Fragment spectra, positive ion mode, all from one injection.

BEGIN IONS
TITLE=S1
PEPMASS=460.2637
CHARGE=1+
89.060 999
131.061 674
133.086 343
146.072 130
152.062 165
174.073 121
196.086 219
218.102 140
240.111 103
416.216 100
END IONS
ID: No annotation. Retention time: 716 s.

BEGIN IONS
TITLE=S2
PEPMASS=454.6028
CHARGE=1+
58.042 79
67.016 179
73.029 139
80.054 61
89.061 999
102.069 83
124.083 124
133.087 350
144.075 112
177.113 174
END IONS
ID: Unknown. Retention time: 714 s.

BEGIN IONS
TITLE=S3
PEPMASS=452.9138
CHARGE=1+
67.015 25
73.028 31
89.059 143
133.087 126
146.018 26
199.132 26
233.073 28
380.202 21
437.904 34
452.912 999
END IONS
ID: Unknown. Retention time: 711 s.

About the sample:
Sample origin: Mus musculus
Acquired on: 6545 Q-TOF LC/MS
Preparation in this study: BALF extracted with chloroform-methanol-water (1:3:1); LC-MS/MS on Agilent 6545 Q-TOF, Poroshell 120 SB-C18 column (2.1 x 100 mm, 2.7 um), positive electrospray.
Extract: chloroform-methanol-water (1:3:1)
Material: bronchoalveolar lavage fluid
Latitude and longitude as deposited: 40.00 N, 83.02 W
Treatment: LPS, no vesicle treatment
Health: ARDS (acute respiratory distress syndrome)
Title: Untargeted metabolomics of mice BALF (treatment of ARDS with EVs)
